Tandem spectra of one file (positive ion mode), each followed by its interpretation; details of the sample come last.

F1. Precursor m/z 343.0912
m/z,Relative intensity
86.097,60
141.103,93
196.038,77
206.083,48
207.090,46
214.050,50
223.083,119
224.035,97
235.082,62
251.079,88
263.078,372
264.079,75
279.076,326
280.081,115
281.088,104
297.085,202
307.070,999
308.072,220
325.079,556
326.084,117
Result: Likely formula C17H14N2O6 ([M+H]+, ion C17H15N2O6+). Estimated probability 0.82. RT = 3.0 min.
Fragment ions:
207.090 C14H11N2+
214.050 C12H8NO3+
251.079 C15H11N2O2+
279.076 C16H11N2O3+
297.085 C16H13N2O4+
307.070 C17H11N2O4+
325.079 C17H13N2O5+

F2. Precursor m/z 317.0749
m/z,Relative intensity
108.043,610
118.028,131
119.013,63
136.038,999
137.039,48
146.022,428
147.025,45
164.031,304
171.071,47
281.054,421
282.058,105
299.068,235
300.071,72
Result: Likely formula C15H12N2O6 ([M+H]+, ion C15H13N2O6+). Likely class: Benzene and substituted derivatives. Estimated probability 0.84. RT = 3.2 min.
Fragment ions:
108.043 C6H6NO+
118.028 C7H4NO+
136.038 C7H6NO2+
281.054 C15H9N2O4+
299.068 C15H11N2O5+

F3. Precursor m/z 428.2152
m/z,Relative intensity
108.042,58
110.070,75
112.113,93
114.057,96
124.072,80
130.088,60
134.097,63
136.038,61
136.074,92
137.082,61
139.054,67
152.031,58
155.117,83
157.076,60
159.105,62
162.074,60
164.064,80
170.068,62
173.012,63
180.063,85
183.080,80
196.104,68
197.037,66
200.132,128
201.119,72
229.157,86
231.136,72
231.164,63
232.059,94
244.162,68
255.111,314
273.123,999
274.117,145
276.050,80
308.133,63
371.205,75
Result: Likely formula C23H29N3O5 ([M+H]+, ion C23H30N3O5+). A better scan would help confirm this. Estimated probability 0.71. RT = 3.2 min.
Fragment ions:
110.070 C5H8N3+
112.113 C7H14N+
134.097 C9H12N+
136.038 C7H6NO2+
136.074 C8H10NO+
139.054 C11H7+
155.117 C8H15N2O+
157.076 C10H9N2+
164.064 C4H10N3O4+
180.063 C9H10NO3+
183.080 C13H11O+
229.157 C16H21O+
231.136 C15H19O2+
232.059 C12H10NO4+
244.162 C11H22N3O3+
255.111 C15H15N2O2+
273.123 C15H17N2O3+
274.117 C14H16N3O3+

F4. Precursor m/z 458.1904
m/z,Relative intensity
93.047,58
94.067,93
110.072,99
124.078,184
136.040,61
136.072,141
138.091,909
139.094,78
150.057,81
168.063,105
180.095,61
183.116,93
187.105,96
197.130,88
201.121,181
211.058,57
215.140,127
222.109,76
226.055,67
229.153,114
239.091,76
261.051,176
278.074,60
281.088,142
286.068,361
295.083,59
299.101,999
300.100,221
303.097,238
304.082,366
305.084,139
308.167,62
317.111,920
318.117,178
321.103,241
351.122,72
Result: Best ion formula, uncertain: C23H28N3O7+. Estimated probability 0.82. RT = 3.2 min.
Fragment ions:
110.072 C5H8N3+
136.040 C7H6NO2+
138.091 C8H12NO+
168.063 C8H10NO3+
180.095 C5H14N3O4+
183.116 C14H15+
197.130 C15H17+
201.121 C9H17N2O3+
229.153 C11H21N2O3+
239.091 C12H15O5+
261.051 C12H9N2O5+
278.074 C12H12N3O5+
299.101 C16H15N2O4+
300.100 C20H14NO2+
303.097 C15H15N2O5+
304.082 C15H14NO6+
317.111 C16H17N2O5+
351.122 C21H19O5+

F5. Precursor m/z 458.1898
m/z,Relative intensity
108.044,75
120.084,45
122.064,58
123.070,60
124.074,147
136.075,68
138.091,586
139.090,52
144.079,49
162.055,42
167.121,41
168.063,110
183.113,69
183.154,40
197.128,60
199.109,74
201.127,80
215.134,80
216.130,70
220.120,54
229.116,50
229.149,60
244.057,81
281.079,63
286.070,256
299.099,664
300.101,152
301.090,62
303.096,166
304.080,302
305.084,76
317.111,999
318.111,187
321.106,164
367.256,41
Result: Best ion formula, uncertain: C23H28N3O7+. Estimated probability 0.82. RT = 3.3 min.
Fragment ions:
108.044 C6H6NO+
124.074 C7H10NO+
136.075 C8H10NO+
138.091 C8H12NO+
144.079 C10H10N+
162.055 C9H8NO2+
183.113 C9H15N2O2+
197.128 C10H17N2O2+
201.127 C14H17O+
229.116 C10H17N2O4+
281.079 C17H13O4+
286.070 C15H12NO5+
303.096 C15H15N2O5+
304.080 C15H14NO6+
317.111 C16H17N2O5+
321.106 C15H17N2O6+

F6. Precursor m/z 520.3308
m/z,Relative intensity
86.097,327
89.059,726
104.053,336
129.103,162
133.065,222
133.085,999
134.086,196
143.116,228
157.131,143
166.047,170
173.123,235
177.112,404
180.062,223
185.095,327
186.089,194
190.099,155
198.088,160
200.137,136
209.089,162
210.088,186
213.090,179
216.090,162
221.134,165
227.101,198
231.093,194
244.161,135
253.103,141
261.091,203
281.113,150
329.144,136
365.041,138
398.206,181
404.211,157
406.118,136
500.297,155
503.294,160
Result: Best ion formula, uncertain: C22H50NO12+. Estimated probability 0.76. RT = 3.3 min.
Fragment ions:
89.059 C4H9O2+
133.065 C9H9O+
133.085 C6H13O3+
177.112 C8H17O4+
185.095 C13H13O+
186.089 C12H12NO+
213.090 C14H13O2+
404.211 C15H34NO11+

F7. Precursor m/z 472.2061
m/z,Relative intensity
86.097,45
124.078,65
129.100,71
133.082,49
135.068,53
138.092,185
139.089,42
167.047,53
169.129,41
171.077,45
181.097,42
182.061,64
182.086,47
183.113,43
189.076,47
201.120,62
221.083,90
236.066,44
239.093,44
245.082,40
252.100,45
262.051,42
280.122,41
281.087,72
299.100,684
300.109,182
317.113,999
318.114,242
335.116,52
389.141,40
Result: Best ion formula, uncertain: C24H30N3O7+. Estimated probability 0.51. RT = 3.3 min.
Fragment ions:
86.097 C5H12N+
138.092 C8H12NO+
171.077 C7H11N2O3+
181.097 C9H13N2O2+
183.113 C9H15N2O2+
189.076 C8H13O5+
236.066 C10H10N3O4+
245.082 C14H13O4+
252.100 C16H14NO2+
299.100 C16H15N2O4+

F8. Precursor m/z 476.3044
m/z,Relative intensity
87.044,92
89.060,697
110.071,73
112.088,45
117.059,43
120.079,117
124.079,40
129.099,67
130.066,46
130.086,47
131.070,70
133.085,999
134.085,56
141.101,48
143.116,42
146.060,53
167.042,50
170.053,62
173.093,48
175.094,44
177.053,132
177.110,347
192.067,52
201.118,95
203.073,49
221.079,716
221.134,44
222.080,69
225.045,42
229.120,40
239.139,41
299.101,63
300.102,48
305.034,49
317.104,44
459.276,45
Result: Likely decaethylene glycol, OCCOCCOCCOCCOCCOCCOCCOCCOCCOCCO (C20H42O11, [M+NH4]+). Likely class: Organooxygen compounds. Estimated probability 0.81. RT = 3.3 min.
Fragment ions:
87.044 C4H7O2+
89.060 C4H9O2+
131.070 C6H11O3+
133.085 C6H13O3+
175.094 C8H15O4+
177.053 C10H9O3+
177.110 C8H17O4+
221.079 C12H13O4+
229.120 C15H17O2+
459.276 C20H43O11+
Possible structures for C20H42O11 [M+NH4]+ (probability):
decaethylene glycol, OCCOCCOCCOCCOCCOCCOCCOCCOCCOCCO 0.81
something else 0.19

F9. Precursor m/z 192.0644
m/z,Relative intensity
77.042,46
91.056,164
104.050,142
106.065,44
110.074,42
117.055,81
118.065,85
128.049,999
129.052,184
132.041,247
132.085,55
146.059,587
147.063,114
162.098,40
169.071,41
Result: Likely (2-oxo-2,3-dihydro-1H-indol-3-yl)acetic acid, O=C(O)CC1C(O)=Nc2ccccc21 (C10H9NO3, [M+H]+). Likely class: Indoles and derivatives. Estimated probability 0.86. RT = 3.3 min.
Fragment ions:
104.050 C7H6N+
106.065 C7H8N+
118.065 C8H8N+
128.049 C9H6N+
146.059 C9H8NO+
Possible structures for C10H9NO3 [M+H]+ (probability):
(2-oxo-2,3-dihydro-1H-indol-3-yl)acetic acid, O=C(O)CC1C(O)=Nc2ccccc21 0.86
something else 0.14

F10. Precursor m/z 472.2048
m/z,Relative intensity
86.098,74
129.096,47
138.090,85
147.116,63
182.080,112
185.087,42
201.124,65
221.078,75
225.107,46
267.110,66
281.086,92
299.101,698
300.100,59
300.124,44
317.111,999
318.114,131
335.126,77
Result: Best ion formula, uncertain: C24H30N3O7+. Estimated probability 0.51. RT = 3.3 min.
Fragment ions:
138.090 C8H12NO+
147.116 C11H15+
182.080 C9H12NO3+
201.124 C9H17N2O3+
225.107 C7H17N2O6+
267.110 C16H15N2O2+
299.101 C16H15N2O4+
300.124 C17H18NO4+
317.111 C16H17N2O5+
335.126 C21H19O4+

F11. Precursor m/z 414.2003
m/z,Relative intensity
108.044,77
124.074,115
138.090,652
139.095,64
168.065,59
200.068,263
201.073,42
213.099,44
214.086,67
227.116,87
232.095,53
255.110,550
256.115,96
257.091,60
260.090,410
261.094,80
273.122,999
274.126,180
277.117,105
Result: Best ion formula, uncertain: C22H28N3O5+. A better scan would help confirm this. Estimated probability 0.70. RT = 3.3 min.
Fragment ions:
108.044 C6H6NO+
124.074 C7H10NO+
138.090 C8H12NO+
168.065 C8H10NO3+
200.068 C12H10NO2+
214.086 C13H12NO2+
227.116 C14H15N2O+
232.095 C13H14NO3+
255.110 C15H15N2O2+
257.091 C14H13N2O3+
260.090 C14H14NO4+
273.122 C15H17N2O3+
277.117 C14H17N2O4+

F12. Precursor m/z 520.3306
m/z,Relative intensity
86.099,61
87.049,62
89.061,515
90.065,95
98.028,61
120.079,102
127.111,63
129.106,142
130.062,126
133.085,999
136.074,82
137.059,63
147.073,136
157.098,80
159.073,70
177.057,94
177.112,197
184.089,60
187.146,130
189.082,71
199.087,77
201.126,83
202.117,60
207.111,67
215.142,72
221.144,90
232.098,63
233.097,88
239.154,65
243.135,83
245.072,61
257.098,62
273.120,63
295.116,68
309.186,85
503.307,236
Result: Likely undecaethylene glycol, OCCOCCOCCOCCOCCOCCOCCOCCOCCOCCOCCO (C22H46O12, [M+NH4]+). Likely class: Organooxygen compounds. Estimated probability 0.85. RT = 3.4 min.
Fragment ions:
89.061 C4H9O2+
127.111 C8H15O+
133.085 C6H13O3+
137.059 C8H9O2+
177.112 C8H17O4+
187.146 C14H19+
201.126 C14H17O+
215.142 C15H19O+
232.098 C13H14NO3+
233.097 C17H13O+
243.135 C16H19O2+
503.307 C22H47O12+
Possible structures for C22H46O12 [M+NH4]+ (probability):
undecaethylene glycol, OCCOCCOCCOCCOCCOCCOCCOCCOCCOCCOCCO 0.85
something else 0.15

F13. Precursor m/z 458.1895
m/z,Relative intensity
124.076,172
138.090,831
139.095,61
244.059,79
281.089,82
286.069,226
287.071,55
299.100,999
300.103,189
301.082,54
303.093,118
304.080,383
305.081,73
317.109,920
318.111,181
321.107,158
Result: Best ion formula, uncertain: C23H28N3O7+. Estimated probability 0.82. RT = 3.5 min.
Fragment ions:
124.076 C7H10NO+
138.090 C8H12NO+
244.059 C13H10NO4+
281.089 C16H13N2O3+
299.100 C16H15N2O4+
301.082 C15H13N2O5+
304.080 C15H14NO6+
317.109 C16H17N2O5+
321.107 C15H17N2O6+

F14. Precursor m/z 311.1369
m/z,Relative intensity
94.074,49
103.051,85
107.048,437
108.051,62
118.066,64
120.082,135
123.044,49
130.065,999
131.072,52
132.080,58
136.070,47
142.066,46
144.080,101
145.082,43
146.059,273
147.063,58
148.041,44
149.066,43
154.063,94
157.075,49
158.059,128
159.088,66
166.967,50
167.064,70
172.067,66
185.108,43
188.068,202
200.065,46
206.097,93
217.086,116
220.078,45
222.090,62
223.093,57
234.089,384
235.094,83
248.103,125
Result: [M+H]+ of C18H18N2O3; a weak lead is O=C(O)C(Cc1c[nH]c2ccccc12)NCc1ccc(O)cc1 or something close to it. Estimated probability 0.51. RT = 3.5 min.
Fragment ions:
103.051 C3H7N2O2+
107.048 C7H7O+
118.066 C8H8N+
120.082 C8H10N+
123.044 C7H7O2+
130.065 C9H8N+
132.080 C9H10N+
142.066 C10H8N+
144.080 C10H10N+
146.059 C9H8NO+
154.063 C11H8N+
157.075 C10H9N2+
158.059 C10H8NO+
185.108 C12H13N2+
188.068 C11H10NO2+
206.097 C15H12N+
217.086 C13H13O3+
222.090 C15H12NO+
234.089 C16H12NO+
Possible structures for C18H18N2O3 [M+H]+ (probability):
O=C(O)C(Cc1c[nH]c2ccccc12)NCc1ccc(O)cc1 0.28
O=C(O)C(Cc1c[nH]c2ccccc12)NCc1ccccc1O 0.04
something else 0.68

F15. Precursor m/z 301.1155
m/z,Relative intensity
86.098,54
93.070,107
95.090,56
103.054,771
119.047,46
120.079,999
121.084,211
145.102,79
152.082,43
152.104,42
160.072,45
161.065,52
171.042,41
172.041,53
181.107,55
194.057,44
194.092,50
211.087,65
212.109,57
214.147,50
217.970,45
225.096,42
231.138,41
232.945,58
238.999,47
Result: Likely formula C16H16N2O4 ([M+H]+, ion C16H17N2O4+). A better scan would help confirm this. Estimated probability 0.80. RT = 3.5 min.
Fragment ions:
93.070 C7H9+
103.054 C8H7+
119.047 C8H7O+
120.079 C8H10N+
171.042 C11H7O2+
211.087 C13H11N2O+

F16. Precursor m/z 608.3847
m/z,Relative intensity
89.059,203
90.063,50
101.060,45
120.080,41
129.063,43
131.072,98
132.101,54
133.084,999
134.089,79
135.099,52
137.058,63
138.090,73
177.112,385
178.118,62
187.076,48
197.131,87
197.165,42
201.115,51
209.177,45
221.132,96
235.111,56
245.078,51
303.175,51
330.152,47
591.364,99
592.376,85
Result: Likely HO-PEG13-OH, OCCOCCOCCOCCOCCOCCOCCOCCOCCOCCOCCOCCOCCO (C26H54O14, [M+NH4]+). Likely class: Organooxygen compounds. Estimated probability 0.88. RT = 3.5 min.
Fragment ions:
89.059 C4H9O2+
101.060 C5H9O2+
133.084 C6H13O3+
137.058 C8H9O2+
177.112 C8H17O4+
187.076 C12H11O2+
197.131 C15H17+
221.132 C17H17+
235.111 C17H15O+
245.078 C14H13O4+
303.175 C22H23O+
330.152 C15H24NO7+
Possible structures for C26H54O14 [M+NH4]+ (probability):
HO-PEG13-OH, OCCOCCOCCOCCOCCOCCOCCOCCOCCOCCOCCOCCOCCO 0.88
something else 0.12

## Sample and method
The study covers: Homo sapiens, Bacteria
Mass spectrometer: Orbitrap Fusion
Preparation in this study: Fecal samples; TMT MS3 quantitative proteomics on Orbitrap Fusion; metabolomics by LC-MS/MS on Bruker Maxis qTOF.
Project: UC Severity Multiomics MSV000082094
Tags: Ulcerative Colitis, Metaproteomics, Quantitative Proteomics
Repository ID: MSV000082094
